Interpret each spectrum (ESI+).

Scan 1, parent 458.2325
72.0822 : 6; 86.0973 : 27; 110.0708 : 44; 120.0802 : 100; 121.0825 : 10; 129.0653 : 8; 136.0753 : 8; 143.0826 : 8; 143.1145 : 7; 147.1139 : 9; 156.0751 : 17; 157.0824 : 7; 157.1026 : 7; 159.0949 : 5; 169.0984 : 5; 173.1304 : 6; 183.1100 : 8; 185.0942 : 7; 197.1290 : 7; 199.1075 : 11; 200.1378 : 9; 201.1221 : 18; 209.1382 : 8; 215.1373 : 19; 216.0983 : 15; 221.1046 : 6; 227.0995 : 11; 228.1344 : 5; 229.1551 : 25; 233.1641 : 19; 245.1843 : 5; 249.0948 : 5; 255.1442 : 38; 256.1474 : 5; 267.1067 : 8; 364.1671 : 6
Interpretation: Fragments with one fitting formula: 136.0753 C8H10NO+, 129.0653 C5H9N2O2+, 110.0708 C5H8N3+. No confident formula. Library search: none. tR 3.0 min.

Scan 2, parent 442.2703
72.0816 : 5 [C4H10N+]; 86.0979 : 3; 107.0495 : 9 [C7H7O+]; 110.0715 : 2; 112.1127 : 2; 120.0792 : 3; 136.0770 : 4; 149.0593 : 4; 201.1233 : 2; 205.1330 : 17 [C12H17N2O+]; 206.1175 : 100 [C12H16NO2+]; 207.1198 : 15; 220.1322 : 6 [C13H18NO2+]; 223.1438 : 4; 229.1536 : 3; 276.2056 : 9; 277.1912 : 15 [C16H25N2O2+]; 278.1931 : 3; 294.2180 : 8 [C16H28N3O2+]; 295.2195 : 3; 425.2431 : 8 [C25H33N2O4+]; 426.2475 : 2; 442.2702 : 26 [C25H36N3O4+ (precursor)]
Interpretation: C25H36N3O4+; most likely C25H35N3O4 as [M+H]+. No structure assigned. Likely class: Phenols. tR 3.1 min.
Candidates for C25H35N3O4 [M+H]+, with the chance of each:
0.11 NCCCCN(CCCNC(=O)CCc1ccc(O)cc1)C(=O)CCc1ccc(O)cc1 (in silico)
0.05 O=C(CCc1ccc(O)cc1)NCCCCNCCCNC(=O)CCc1ccc(O)cc1 (in silico)
0.84 none of these

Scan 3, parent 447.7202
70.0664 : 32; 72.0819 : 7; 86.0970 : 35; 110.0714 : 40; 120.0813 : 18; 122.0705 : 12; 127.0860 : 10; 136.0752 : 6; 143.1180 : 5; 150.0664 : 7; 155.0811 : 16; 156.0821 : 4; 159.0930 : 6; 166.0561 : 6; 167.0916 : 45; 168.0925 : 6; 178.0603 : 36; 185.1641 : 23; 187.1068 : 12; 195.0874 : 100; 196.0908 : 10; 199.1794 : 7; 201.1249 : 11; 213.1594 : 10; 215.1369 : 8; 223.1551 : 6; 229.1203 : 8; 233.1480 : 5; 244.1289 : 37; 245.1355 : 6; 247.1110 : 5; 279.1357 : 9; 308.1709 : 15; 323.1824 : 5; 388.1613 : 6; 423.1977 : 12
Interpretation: Fragments with one fitting formula: 167.0916 C6H15O5+, 155.0811 C7H11N2O2+, 143.1180 C7H15N2O+, 136.0752 C8H10NO+, 127.0860 C6H11N2O+, 110.0714 C5H8N3+. No confident formula. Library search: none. tR 3.0 min.

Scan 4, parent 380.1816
86.0977 : 24; 102.0536 : 4; 103.0544 : 4; 110.0716 : 7 [C5H8N3+]; 115.0529 : 4; 120.0805 : 100; 121.0837 : 4; 127.0851 : 5; 129.1020 : 7 [C6H13N2O+]; 130.0645 : 4 [C9H8N+]; 130.0871 : 4; 131.0839 : 4; 136.0751 : 11 [C8H10NO+]; 147.1120 : 7 [C6H15N2O2+]; 152.0651 : 4; 155.0403 : 4; 156.0766 : 4; 170.0659 : 4 [C4H12NO6+]; 175.1176 : 4; 177.1044 : 5; 191.1151 : 5; 205.0967 : 8 [C11H13N2O2+]; 217.0979 : 6; 233.1093 : 4; 235.1069 : 6 [C12H15N2O3+]; 244.0928 : 4 [C9H14N3O5+]; 260.1949 : 3; 262.1190 : 7 [C13H16N3O3+]; 272.1752 : 6 [C16H22N3O+]
Interpretation: C18H26N3O6+; most likely C18H25N3O6 as [M+H]+. No structure assigned. tR 3.0 min.
Candidates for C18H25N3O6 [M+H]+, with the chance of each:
0.06 Phe-Asp-Val, CC(C)C(NC(=O)C(CC(=O)O)NC(=O)C(N)Cc1ccccc1)C(=O)O
0.06 CCC(C)C(NC(=O)C(NC(=O)C(N)Cc1ccccc1)C(=O)O)C(=O)O (in silico)
0.88 none of these

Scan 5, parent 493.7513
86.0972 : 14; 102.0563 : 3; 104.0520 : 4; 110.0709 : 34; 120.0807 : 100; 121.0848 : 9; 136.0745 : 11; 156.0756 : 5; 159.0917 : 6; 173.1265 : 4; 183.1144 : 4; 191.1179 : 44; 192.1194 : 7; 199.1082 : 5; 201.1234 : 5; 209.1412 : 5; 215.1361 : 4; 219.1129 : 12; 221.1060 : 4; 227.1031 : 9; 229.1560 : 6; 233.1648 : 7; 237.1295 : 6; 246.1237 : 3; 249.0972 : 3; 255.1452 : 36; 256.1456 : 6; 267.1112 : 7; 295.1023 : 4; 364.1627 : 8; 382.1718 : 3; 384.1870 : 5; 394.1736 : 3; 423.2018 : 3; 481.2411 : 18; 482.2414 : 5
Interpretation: Fragments with one fitting formula: 159.0917 C10H11N2+, 110.0709 C5H8N3+. No confident formula. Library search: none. tR 3.2 min.

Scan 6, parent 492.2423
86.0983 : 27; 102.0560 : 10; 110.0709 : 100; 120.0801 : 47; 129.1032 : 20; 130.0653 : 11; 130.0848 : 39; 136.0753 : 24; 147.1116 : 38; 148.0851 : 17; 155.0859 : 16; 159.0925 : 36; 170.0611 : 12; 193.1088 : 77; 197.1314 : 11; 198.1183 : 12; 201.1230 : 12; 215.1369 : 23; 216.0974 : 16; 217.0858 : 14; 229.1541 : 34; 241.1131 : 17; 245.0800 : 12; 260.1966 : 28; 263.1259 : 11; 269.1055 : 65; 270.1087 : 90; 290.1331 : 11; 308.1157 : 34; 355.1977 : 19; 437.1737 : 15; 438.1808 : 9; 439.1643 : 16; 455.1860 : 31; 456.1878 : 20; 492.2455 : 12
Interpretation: Fragments with one fitting formula: 136.0753 C8H10NO+, 130.0653 C9H8N+, 110.0709 C5H8N3+. No confident formula. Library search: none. tR 3.1 min.

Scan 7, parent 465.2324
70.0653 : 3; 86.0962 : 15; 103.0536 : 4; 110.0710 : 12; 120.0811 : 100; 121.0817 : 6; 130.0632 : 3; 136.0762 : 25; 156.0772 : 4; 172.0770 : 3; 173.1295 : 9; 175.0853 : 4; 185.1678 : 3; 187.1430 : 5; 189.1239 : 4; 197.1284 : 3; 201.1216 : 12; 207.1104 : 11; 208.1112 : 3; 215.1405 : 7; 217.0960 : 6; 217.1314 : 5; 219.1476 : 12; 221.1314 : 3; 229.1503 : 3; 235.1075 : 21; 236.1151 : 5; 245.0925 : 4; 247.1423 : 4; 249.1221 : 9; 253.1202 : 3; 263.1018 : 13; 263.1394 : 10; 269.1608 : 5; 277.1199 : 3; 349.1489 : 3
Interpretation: Fragments with one fitting formula: 110.0710 C5H8N3+, 86.0962 C5H12N+. No confident formula. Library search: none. tR 3.2 min.

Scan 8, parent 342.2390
70.0666 : 21; 86.0973 : 16 [C5H12N+]; 120.0802 : 4; 132.1004 : 2; 183.1494 : 11 [C10H19N2O+]; 185.1647 : 3; 199.1801 : 4; 211.1440 : 3; 229.1539 : 100 [C11H21N2O3+]; 230.1582 : 9; 231.1672 : 2
Interpretation: C17H32N3O4+; most likely C17H31N3O4 as [M+H]+. No structure assigned. This scan alone may not settle the call. tR 3.1 min.

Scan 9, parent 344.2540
70.0661 : 11; 72.0817 : 7; 86.0972 : 100 [C5H12N+]; 87.0900 : 2; 110.0704 : 5 [C5H8N3+]; 118.0842 : 5; 120.0793 : 15; 121.0824 : 2; 129.1014 : 5 [C6H13N2O+]; 130.0661 : 3; 130.0854 : 2; 132.1024 : 6 [C6H14NO2+]; 133.0983 : 2; 136.0753 : 3; 147.1130 : 3; 156.0777 : 3; 159.0905 : 2; 183.1501 : 15; 185.1638 : 21 [C10H21N2O+]; 186.1663 : 3; 199.1801 : 56 [C11H23N2O+]; 200.1838 : 5; 213.1583 : 8; 227.1727 : 6; 230.1264 : 2; 231.1698 : 27 [C11H23N2O3+]; 235.1191 : 2; 245.1850 : 7 [C12H25N2O3+]
Interpretation: Composition C17H34N3O4+; not identified further. This scan alone may not settle the call. tR 3.2 min.
Candidates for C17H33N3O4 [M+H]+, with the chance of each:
0.15 Leu-Val-Ile, CCC(C)C(NC(=O)C(NC(=O)C(N)CC(C)C)C(C)C)C(=O)O
0.05 Ile-Val-Leu, CCC(C)C(N)C(=O)NC(C(=O)NC(CC(C)C)C(=O)O)C(C)C
0.04 Leu-Val-Leu, CC(C)CC(N)C(=O)NC(C(=O)NC(CC(C)C)C(=O)O)C(C)C
0.04 Val-Ile-Ile, CCC(C)C(NC(=O)C(NC(=O)C(N)C(C)C)C(C)CC)C(=O)O
0.72 none of these

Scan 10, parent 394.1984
70.0656 : 3; 72.0816 : 3; 84.0461 : 3; 86.0973 : 16 [C5H12N+]; 91.0549 : 4; 110.0704 : 5 [C5H8N3+]; 119.0504 : 3; 120.0806 : 41; 121.0836 : 5; 129.1028 : 9 [C6H13N2O+]; 130.0636 : 3; 130.0878 : 3; 132.1046 : 3; 136.0756 : 100 [C8H10NO+]; 137.0776 : 10; 143.1179 : 3; 147.1118 : 7 [C6H15N2O2+]; 158.0909 : 3; 159.0786 : 8; 169.1356 : 5; 175.1199 : 3; 183.1120 : 5 [C9H15N2O2+]; 196.1442 : 3; 197.1298 : 3; 201.1225 : 6 [C9H17N2O3+]; 229.1172 : 11 [C10H17N2O4+]; 234.1432 : 3; 235.1447 : 9 [C13H19N2O2+]; 236.1432 : 3; 249.1228 : 4; 249.1574 : 8; 255.1447 : 5; 262.1377 : 7; 272.1693 : 4; 283.1319 : 3; 300.1556 : 4 [C13H22N3O5+]
Interpretation: C19H28N3O6+; most likely C19H27N3O6 as [M+H]+. No structure assigned. tR 3.1 min.
Candidates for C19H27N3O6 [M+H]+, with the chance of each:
0.15 Phe-Glu-Val, CC(C)C(NC(=O)C(CCC(=O)O)NC(=O)C(N)Cc1ccccc1)C(=O)O
0.06 Glu-Phe-Val, CC(C)C(NC(=O)C(Cc1ccccc1)NC(=O)C(N)CCC(=O)O)C(=O)O
0.79 none of these

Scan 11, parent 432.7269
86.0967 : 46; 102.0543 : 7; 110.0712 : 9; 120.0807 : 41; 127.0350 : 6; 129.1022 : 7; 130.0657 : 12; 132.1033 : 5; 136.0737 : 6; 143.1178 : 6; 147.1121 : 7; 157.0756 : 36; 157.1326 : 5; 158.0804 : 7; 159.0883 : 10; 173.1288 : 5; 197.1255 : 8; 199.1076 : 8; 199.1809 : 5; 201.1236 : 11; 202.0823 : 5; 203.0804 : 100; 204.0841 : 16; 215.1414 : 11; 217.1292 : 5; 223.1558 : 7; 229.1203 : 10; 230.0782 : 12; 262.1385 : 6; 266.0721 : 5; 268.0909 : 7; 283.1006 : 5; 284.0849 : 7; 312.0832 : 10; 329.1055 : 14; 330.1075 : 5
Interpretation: Fragments with one fitting formula: 157.0756 C10H9N2+, 147.1121 C6H15N2O2+, 143.1178 C7H15N2O+, 129.1022 C6H13N2O+, 110.0712 C5H8N3+, 102.0543 C4H8NO2+, 86.0967 C5H12N+. No confident formula. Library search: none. tR 3.2 min.

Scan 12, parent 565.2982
70.0654 : 8 [C4H8N+]; 86.0972 : 18 [C5H12N+]; 110.0701 : 12; 120.0799 : 39; 136.0756 : 40 [C8H10NO+]; 155.0819 : 9 [C7H11N2O2+]; 157.1320 : 10; 159.0916 : 18 [C10H11N2+]; 169.1334 : 11 [C9H17N2O+]; 171.1148 : 12; 183.1503 : 11; 189.1223 : 19 [C8H17N2O3+]; 199.0732 : 10 [C9H7N6+]; 200.1034 : 16 [C8H14N3O3+]; 200.1372 : 10; 201.1242 : 8; 205.0953 : 17 [C9H11N5O+•]; 212.1019 : 12 [C9H14N3O3+]; 215.1399 : 12; 221.1287 : 100 [C12H17N2O2+]; 222.1310 : 17; 228.1372 : 10 [C15H18NO+]; 229.1551 : 17 [C11H21N2O3+]; 244.1316 : 15 [C13H16N4O+•]; 249.1210 : 47; 250.1291 : 8; 276.1346 : 8 [C14H18N3O3+]; 306.1458 : 85 [C17H22O5+•]; 307.1455 : 17; 325.1875 : 11 [C15H25N4O4+]; 338.1738 : 10 [C21H24NO3+]; 349.1853 : 16 [C16H29O8+]; 359.1709 : 7 [C18H23N4O4+]; 377.1801 : 29; 378.1846 : 10; 470.2948 : 8
Interpretation: C26H41N6O8+; most likely C26H40N6O8 as [M+H]+. No structure assigned. Likely class: Polypeptides. This scan alone may not settle the call. tR 3.1 min.

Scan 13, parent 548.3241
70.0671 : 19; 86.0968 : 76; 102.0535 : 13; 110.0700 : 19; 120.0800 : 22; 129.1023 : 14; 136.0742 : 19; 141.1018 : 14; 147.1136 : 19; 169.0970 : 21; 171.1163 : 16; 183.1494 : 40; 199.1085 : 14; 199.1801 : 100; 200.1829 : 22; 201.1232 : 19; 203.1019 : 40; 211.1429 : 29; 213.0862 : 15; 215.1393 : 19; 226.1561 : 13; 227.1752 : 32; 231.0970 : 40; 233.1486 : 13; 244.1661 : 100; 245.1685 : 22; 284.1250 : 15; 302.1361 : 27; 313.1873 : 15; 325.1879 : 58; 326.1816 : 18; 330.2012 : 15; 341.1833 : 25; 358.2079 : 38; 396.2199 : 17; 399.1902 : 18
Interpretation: Fragments with one fitting formula: 171.1163 C13H15+, 169.0970 C8H13N2O2+, 141.1018 C7H13N2O+, 129.1023 C6H13N2O+, 86.0968 C5H12N+. No confident formula. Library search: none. tR 3.2 min.

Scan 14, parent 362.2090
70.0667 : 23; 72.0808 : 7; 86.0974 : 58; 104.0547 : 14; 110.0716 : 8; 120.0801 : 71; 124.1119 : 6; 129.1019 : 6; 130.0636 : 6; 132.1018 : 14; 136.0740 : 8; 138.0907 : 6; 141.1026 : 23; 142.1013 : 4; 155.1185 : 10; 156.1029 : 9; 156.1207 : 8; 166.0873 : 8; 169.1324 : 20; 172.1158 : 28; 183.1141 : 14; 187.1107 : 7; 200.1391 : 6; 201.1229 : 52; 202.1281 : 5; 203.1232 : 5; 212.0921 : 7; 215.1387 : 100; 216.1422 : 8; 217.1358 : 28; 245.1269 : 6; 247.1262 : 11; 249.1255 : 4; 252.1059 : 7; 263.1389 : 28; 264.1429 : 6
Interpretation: Fragments with one fitting formula: 138.0907 C8H12NO+, 132.1018 C6H14NO2+, 129.1019 C6H13N2O+, 124.1119 C8H14N+, 72.0808 C4H10N+. No confident formula. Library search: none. tR 3.1 min.

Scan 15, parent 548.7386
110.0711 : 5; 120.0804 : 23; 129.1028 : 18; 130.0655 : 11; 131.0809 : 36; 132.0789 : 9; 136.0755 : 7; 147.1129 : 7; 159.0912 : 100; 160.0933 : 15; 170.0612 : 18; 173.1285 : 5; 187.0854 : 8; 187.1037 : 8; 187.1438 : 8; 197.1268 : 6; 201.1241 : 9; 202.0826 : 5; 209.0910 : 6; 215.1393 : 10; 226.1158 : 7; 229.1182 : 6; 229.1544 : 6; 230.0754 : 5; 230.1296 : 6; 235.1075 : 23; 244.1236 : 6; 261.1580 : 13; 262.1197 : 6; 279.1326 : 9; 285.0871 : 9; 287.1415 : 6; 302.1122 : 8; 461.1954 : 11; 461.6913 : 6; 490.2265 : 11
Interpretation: Fragments with one fitting formula: 159.0912 C10H11N2+, 147.1129 C6H15N2O2+, 136.0755 C8H10NO+, 131.0809 C5H11N2O2+, 130.0655 C9H8N+. No confident formula. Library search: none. tR 3.1 min.

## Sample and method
Sample origin: Mus musculus
Acquired on: impact
Run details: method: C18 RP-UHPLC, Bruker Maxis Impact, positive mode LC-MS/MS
